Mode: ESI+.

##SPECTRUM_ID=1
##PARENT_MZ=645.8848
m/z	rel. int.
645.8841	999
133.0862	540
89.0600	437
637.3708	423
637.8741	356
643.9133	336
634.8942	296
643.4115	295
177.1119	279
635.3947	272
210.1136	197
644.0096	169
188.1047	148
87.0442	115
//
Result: Fragments with one fitting formula: 133.0862 C6H13O3+, 89.0600 C4H9O2+, 87.0442 C4H7O2+. Often a marker: 133.0862 (polyethylene glycol unit), 89.0600 (polyethylene glycol unit); isomers are possible. Elutes at 3.6 min.

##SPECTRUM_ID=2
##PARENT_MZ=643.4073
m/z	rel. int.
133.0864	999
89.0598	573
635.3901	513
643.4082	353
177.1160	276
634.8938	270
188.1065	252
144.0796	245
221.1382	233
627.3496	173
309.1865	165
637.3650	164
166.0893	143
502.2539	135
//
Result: Fragments with one fitting formula: 133.0864 C6H13O3+, 89.0598 C4H9O2+. Often a marker: 133.0864 (polyethylene glycol unit), 89.0598 (polyethylene glycol unit); isomers are possible. Elutes at 3.6 min.

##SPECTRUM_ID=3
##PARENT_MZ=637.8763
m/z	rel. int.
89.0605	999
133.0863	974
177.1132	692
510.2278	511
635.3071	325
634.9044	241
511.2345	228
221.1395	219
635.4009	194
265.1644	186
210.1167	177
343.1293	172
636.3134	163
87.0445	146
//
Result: Fragments with one fitting formula: 133.0863 C6H13O3+, 89.0605 C4H9O2+, 87.0445 C4H7O2+. Often a marker: 133.0863 (polyethylene glycol unit), 89.0605 (polyethylene glycol unit); isomers are possible. Elutes at 3.7 min.

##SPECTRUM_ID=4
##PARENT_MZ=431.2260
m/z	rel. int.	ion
431.2253	999	C19H36NaO9+ precursor
133.0857	189	C6H13O3+
177.1116	97	C8H17O4+
89.0596	74	C4H9O2+
124.0827	44
80.0553	33
199.1248	27
210.1152	26
166.0893	24
102.0709	23
155.1016	21
188.1058	21
234.1157	19
168.1056	18
//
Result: C19H36NaO9+; most likely C19H36O9 as [M+Na]+. No structure assigned. This ion alone may not settle the call. Confidence 0.85. Elutes at 3.7 min.

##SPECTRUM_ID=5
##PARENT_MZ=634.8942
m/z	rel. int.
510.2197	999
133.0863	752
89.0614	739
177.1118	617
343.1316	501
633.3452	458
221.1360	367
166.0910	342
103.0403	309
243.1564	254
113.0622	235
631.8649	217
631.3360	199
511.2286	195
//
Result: Fragments with one fitting formula: 133.0863 C6H13O3+. Often a marker: 133.0863 (polyethylene glycol unit); isomers are possible. Elutes at 3.7 min.

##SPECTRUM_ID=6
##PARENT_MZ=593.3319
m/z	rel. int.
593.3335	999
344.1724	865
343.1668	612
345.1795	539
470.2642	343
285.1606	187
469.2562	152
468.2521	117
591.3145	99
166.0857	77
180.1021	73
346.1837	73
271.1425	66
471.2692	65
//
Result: C33H45N4O6+; most likely C33H44N4O6 as [M+H]+. No structure assigned. Elutes at 3.7 min.

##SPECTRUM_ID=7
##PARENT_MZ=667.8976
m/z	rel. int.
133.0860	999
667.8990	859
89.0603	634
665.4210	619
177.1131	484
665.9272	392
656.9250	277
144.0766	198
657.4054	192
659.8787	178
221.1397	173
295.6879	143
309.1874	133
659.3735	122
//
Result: Fragments with one fitting formula: 144.0766 C5H10N3O2+, 133.0860 C6H13O3+, 89.0603 C4H9O2+. Often a marker: 133.0860 (polyethylene glycol unit), 89.0603 (polyethylene glycol unit); isomers are possible. Elutes at 3.7 min.

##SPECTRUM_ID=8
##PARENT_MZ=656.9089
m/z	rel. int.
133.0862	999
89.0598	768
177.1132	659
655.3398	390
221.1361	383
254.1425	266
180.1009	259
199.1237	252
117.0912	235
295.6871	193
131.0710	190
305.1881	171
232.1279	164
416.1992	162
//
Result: Fragments with one fitting formula: 133.0862 C6H13O3+, 131.0710 C6H11O3+, 117.0912 C6H13O2+, 89.0598 C4H9O2+. Often a marker: 133.0862 (polyethylene glycol unit), 89.0598 (polyethylene glycol unit); isomers are possible. Elutes at 3.7 min.

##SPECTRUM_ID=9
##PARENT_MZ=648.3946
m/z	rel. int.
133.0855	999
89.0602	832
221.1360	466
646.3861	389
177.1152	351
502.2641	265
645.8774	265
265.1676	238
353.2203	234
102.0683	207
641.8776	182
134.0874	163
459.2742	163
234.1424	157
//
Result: Tentative composition C32H58NO12+. Elutes at 3.7 min.

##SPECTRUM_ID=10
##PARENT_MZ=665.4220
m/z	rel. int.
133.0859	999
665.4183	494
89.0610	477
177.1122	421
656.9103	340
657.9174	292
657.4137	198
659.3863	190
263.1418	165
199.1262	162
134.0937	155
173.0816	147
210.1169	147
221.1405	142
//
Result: Tentative composition C32H66KO11+. A better scan would help confirm this. Elutes at 3.7 min.

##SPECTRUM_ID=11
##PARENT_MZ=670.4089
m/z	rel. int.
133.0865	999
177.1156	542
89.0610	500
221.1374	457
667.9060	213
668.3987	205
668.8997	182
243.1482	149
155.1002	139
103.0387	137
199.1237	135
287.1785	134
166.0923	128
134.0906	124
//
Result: Fragments with one fitting formula: 133.0865 C6H13O3+, 103.0387 C4H7O3+. Often a marker: 133.0865 (polyethylene glycol unit); isomers are possible. Elutes at 3.7 min.

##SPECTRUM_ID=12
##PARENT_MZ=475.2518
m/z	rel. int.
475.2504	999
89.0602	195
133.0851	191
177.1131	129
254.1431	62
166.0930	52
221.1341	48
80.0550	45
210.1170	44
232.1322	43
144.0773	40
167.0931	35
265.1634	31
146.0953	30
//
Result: Composition C21H40NaO10+; not identified further. This ion alone may not settle the call. Elutes at 3.7 min.

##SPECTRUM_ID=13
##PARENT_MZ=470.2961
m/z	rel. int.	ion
215.1279	999	C11H19O4+
89.0597	483	C4H9O2+
133.0859	294	C6H13O3+
177.1140	245
470.2993	236	C21H44NO10+ precursor
453.2699	198	C21H41O10+ (loss of NH3)
146.0928	181
157.0624	172
435.2625	159
216.1345	151
144.0745	146
199.1301	144
221.1375	144
345.1460	130
//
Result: C21H44NO10+; most likely C21H40O10 as [M+NH4]+. No structure assigned. A better scan would help confirm this. Confidence 0.90. Elutes at 3.7 min.
Structure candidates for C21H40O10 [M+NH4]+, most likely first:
O=C(O)CCCCCCCC(=O)OCCOCCOCCOCCOCCOCCO (in silico), p=14%
not listed, p=86%

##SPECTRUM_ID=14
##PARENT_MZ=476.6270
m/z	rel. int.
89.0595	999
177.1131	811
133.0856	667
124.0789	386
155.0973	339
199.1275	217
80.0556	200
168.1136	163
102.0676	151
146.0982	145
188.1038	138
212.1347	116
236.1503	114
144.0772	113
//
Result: Fragments with one fitting formula: 168.1136 C8H14N3O+, 144.0772 C5H10N3O2+, 89.0595 C4H9O2+. Often a marker: 89.0595 (polyethylene glycol unit); isomers are possible. Elutes at 3.8 min.

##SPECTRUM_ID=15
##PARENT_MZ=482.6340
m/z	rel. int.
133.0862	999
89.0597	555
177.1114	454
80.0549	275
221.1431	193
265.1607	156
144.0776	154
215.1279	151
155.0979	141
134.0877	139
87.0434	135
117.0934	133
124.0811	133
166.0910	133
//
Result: Fragments with one fitting formula: 133.0862 C6H13O3+, 89.0597 C4H9O2+. Often a marker: 133.0862 (polyethylene glycol unit), 89.0597 (polyethylene glycol unit); isomers are possible. Elutes at 3.8 min.

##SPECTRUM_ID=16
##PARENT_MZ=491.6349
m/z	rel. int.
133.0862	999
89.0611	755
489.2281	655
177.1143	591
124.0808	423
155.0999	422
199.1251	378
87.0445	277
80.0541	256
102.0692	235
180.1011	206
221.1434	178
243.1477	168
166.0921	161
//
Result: Fragments with one fitting formula: 133.0862 C6H13O3+, 87.0445 C4H7O2+. Often a marker: 133.0862 (polyethylene glycol unit); isomers are possible. Elutes at 3.8 min.

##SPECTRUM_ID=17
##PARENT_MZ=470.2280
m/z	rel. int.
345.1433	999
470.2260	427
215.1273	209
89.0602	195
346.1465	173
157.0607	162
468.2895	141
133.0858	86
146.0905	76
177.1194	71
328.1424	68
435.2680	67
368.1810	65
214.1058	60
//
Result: Fragments with one fitting formula: 157.0607 C6H9N2O3+, 89.0602 C4H9O2+. Often a marker: 89.0602 (polyethylene glycol unit); isomers are possible. Elutes at 3.8 min.

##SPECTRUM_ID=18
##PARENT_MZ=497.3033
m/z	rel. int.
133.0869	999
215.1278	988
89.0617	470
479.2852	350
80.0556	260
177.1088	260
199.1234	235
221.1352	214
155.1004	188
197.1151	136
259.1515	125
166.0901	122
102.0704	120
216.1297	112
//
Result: Fragments with one fitting formula: 133.0869 C6H13O3+. Often a marker: 133.0869 (polyethylene glycol unit); isomers are possible. Elutes at 3.8 min.

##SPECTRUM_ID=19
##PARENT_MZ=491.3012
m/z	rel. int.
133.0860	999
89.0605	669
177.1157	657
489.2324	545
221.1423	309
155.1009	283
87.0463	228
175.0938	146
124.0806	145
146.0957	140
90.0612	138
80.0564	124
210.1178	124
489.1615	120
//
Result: Tentative composition C28H43O7+. A better scan would help confirm this. Much of the strong signal is not assigned to this ion. Elutes at 3.8 min.

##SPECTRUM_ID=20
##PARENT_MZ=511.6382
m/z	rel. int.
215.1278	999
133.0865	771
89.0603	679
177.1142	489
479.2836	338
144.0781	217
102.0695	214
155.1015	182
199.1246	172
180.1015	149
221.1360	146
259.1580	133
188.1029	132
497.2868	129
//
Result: Fragments with one fitting formula: 133.0865 C6H13O3+, 89.0603 C4H9O2+. Often a marker: 133.0865 (polyethylene glycol unit), 89.0603 (polyethylene glycol unit); isomers are possible. Elutes at 3.8 min.

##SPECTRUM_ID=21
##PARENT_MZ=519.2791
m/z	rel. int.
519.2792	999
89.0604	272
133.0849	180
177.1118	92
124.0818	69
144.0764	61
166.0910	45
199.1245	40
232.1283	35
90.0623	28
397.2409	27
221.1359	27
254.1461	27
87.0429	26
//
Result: Tentative composition C25H43O11+. A better scan would help confirm this. Elutes at 3.8 min.

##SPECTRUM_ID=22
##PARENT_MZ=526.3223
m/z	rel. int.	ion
133.0857	999	C6H13O3+
89.0593	700	C4H9O2+
177.1132	438	C8H17O4+
144.0785	367
188.1040	301
215.1354	276
221.1363	250
146.0942	223
168.1129	193
520.6298	188
155.0975	147
180.1014	137	C10H14NO2+
124.0823	110
265.1602	110	C19H21O+
//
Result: Tentative composition C24H48NO11+. A better scan would help confirm this. Confidence 0.75. Elutes at 3.8 min.

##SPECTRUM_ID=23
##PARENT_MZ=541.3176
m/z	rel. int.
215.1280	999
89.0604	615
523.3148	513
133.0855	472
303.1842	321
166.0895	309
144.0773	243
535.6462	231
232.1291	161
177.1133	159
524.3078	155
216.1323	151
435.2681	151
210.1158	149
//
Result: Fragments with one fitting formula: 144.0773 C5H10N3O2+, 89.0604 C4H9O2+. Often a marker: 89.0604 (polyethylene glycol unit); isomers are possible. Elutes at 3.8 min.

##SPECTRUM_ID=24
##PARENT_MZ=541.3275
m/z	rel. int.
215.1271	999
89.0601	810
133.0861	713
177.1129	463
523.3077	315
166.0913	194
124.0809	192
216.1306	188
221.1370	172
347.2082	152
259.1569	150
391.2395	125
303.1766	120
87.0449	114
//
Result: Fragments with one fitting formula: 133.0861 C6H13O3+, 89.0601 C4H9O2+, 87.0449 C4H7O2+. Often a marker: 133.0861 (polyethylene glycol unit), 89.0601 (polyethylene glycol unit); isomers are possible. Elutes at 3.8 min.

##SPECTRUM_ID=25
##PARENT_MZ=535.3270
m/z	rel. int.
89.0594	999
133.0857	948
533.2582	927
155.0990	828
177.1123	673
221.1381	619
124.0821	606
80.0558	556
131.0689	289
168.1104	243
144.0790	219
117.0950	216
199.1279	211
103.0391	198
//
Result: Tentative composition C30H47O8+. A better scan would help confirm this. Much of the strong signal is not assigned to this ion. Elutes at 3.9 min.

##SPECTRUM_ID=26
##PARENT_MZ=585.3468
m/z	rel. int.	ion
215.1274	999	C11H19O4+
133.0863	379	C6H13O3+
89.0610	248
567.3318	170
177.1103	143
347.2043	141
303.1804	133	C15H27O6+
166.0920	117
216.1373	117
221.1401	113
558.0161	105
199.1270	104
155.0991	103
577.6835	98
//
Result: C27H53O13+; most likely C27H52O13 as [M+H]+. No structure assigned. A better scan would help confirm this. Confidence 0.77. Elutes at 3.9 min.
Structure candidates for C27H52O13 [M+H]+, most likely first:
C#CCOCCOCCOCCOCCOCCOCCOCCOCCOCCOCCOCCOCCO, p=35%
not listed, p=65%

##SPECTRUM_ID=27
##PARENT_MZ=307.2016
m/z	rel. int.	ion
182.1185	999	C10H16NO2+
307.2010	723	C17H27N2O3+ precursor
122.0970	258	C8H12N+
247.1798	150
180.1014	109	C10H14NO2+
164.1069	104	C10H14NO+
183.1209	89
126.0911	86	C7H12NO+
289.1910	70	C17H25N2O2+ (loss of H2O)
181.1084	39
248.1826	36
164.0676	30
223.1117	23
155.0182	20
//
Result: C17H27N2O3+; most likely C17H26N2O3 as [M+H]+. No structure assigned. A better scan would help confirm this. Confidence 0.75. Elutes at 3.9 min.

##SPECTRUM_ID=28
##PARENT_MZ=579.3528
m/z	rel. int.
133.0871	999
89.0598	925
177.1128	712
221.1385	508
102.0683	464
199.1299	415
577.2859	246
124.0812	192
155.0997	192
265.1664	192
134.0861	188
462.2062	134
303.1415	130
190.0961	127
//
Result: Tentative composition C32H51O9+. A better scan would help confirm this. Confidence 0.86. Elutes at 3.9 min.

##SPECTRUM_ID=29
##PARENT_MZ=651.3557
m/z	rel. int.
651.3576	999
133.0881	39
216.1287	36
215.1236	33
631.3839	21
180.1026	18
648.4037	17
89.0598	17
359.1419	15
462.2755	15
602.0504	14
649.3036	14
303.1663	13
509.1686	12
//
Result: Tentative composition C29H56NaO14+. This ion alone may not settle the call. Elutes at 3.9 min.

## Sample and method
Species: Homo sapiens
Instrument: maXis
Study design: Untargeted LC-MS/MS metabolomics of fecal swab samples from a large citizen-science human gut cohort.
Material: feces
Clinical group: healthy
Extract: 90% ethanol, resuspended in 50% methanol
Data set: AmericanGut3K dataset
Accession: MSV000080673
